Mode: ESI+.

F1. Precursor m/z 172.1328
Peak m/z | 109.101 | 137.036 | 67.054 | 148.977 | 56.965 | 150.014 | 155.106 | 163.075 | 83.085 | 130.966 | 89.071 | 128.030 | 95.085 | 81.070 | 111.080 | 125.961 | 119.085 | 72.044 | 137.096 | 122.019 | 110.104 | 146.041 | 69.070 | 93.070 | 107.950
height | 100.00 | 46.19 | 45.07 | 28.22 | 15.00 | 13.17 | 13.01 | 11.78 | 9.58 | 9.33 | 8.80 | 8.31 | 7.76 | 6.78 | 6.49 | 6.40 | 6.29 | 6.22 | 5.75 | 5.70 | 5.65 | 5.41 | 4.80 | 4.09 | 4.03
annotation | C8H13+ (loss of CH5NO2) | - | C5H7+ (loss of C4H11NO2) | - | - | - | C9H15O2+ (loss of NH3) | - | C6H11+ (loss of C3H7NO2) | - | - | - | C7H11+ (loss of C2H7NO2) | C6H9+ (loss of C3H9NO2) | C7H11O+ (loss of C2H7NO) | - | C9H11+ (loss of 2 H2O + NH3) | - | C9H13O+ (loss of H2O + NH3) | - | - | - | C5H9+ (loss of C4H9NO2) | C7H9+ (loss of C2H9NO2) | -
What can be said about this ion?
C9H18NO2+; most likely C9H14O2 as [M+NH4]+. No structure assigned. Elutes at 2.8 min.

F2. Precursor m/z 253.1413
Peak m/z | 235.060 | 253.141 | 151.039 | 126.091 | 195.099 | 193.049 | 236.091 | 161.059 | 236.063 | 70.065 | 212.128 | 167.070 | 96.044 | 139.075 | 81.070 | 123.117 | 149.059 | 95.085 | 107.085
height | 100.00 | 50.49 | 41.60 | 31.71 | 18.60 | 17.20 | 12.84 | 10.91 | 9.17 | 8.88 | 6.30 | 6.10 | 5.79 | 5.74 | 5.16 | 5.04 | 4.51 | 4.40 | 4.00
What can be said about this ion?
Small ions: 123.117 C9H15+, 81.070 C6H9+, 70.065 C4H8N+. No confident formula. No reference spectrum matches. Elutes at 2.8 min.

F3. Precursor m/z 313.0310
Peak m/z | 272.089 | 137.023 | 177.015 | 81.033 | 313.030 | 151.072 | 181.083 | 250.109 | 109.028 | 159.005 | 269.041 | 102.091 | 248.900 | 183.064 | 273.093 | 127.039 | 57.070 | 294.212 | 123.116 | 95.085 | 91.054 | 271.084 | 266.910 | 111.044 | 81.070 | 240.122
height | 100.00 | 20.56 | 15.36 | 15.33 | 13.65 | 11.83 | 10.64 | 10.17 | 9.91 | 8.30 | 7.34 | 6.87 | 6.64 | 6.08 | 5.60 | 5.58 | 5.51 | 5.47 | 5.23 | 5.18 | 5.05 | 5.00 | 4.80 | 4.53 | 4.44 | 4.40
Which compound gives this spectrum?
C14H10NaO7+; most likely C14H10O7 as [M+Na]+. No structure assigned. Elutes at 2.8 min.

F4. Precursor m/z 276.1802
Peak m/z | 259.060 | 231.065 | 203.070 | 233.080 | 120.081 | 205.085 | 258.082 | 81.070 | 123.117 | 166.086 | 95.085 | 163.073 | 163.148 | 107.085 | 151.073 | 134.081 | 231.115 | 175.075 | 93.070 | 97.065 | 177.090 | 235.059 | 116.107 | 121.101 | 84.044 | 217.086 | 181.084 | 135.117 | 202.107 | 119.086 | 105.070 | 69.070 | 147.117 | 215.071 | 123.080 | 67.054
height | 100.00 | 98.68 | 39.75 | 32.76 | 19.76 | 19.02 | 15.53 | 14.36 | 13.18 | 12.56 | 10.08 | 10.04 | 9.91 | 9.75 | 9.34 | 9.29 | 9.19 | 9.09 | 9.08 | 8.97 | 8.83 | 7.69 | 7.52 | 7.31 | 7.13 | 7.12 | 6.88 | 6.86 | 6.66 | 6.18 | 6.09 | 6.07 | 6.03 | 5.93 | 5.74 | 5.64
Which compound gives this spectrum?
Tentative composition C13H26NO5+. Another ion of the same compound would help confirm this. Much of the strong signal is not assigned to this ion. Elutes at 2.9 min.

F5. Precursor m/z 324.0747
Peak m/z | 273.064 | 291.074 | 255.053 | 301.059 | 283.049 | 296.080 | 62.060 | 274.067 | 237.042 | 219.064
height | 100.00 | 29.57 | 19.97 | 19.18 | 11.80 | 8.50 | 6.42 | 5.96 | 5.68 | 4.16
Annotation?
Small ions: 62.060 C2H8NO+. Ranked ion formulas (unconfirmed): C11H18NO8S+, score 0.08. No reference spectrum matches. Elutes at 2.9 min.

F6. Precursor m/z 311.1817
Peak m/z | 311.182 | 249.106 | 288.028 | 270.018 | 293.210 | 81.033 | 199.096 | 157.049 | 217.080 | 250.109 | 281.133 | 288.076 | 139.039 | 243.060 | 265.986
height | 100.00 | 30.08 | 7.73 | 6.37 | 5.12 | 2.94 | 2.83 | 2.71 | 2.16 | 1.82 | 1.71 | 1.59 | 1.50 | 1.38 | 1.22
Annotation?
Small ions: 81.033 C5H5O+. No confident formula. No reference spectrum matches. Elutes at 2.9 min.

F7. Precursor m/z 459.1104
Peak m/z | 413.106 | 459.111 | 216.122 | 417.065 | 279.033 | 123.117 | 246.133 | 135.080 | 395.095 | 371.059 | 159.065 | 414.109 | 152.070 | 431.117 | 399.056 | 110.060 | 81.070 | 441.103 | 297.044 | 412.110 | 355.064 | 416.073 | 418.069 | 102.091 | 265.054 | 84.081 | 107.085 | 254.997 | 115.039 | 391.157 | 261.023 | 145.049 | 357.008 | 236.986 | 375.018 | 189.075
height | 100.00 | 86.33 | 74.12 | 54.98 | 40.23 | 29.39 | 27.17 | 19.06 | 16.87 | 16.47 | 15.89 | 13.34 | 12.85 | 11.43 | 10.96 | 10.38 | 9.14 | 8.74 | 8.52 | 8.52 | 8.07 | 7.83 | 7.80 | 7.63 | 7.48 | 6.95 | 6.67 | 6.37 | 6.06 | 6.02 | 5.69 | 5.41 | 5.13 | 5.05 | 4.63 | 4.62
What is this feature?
Neutral losses: CO to 431.117, C3H6 to 417.065, CH2O2 to 413.106, CH2O2 + H2O to 395.095. Small ions: 159.065 C7H11O4+, 152.070 C8H10NO2+, 135.080 C9H11O+, 123.117 C9H15+, 115.039 C5H7O3+, 110.060 C6H8NO+, 107.085 C8H11+, 102.091 C5H12NO+, 84.081 C5H10N+, 81.070 C6H9+. No confident formula. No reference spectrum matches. Elutes at 3.0 min.

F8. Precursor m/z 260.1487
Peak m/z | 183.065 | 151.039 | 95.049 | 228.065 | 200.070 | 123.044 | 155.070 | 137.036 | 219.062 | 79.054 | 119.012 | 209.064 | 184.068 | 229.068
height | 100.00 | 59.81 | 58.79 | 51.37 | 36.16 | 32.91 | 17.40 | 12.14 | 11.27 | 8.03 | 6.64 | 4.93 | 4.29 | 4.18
annotation | C9H11O4+ (loss of C3H11NO) | - | C6H7O+ (loss of C6H15NO4) | - | - | C7H7O2+ (loss of C5H15NO3) | C8H11O3+ (loss of C4H11NO2) | - | - | C6H7+ (loss of C6H15NO5) | - | - | - | -
Best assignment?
C12H22NO5+; most likely C12H18O5 as [M+NH4]+. No structure assigned. Elutes at 3.0 min.

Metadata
Sample origin: Alternaria
Instrument: Q Exactive
Study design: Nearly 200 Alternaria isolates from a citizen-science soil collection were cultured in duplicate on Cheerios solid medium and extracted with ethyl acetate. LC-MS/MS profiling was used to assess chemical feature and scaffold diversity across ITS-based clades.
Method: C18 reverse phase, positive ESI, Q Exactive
Extract: ethyl acetate
Time: 3 weeks
Material: fungal culture extract
Data set: Chemical and Genetic Fungal Diversity
Accession: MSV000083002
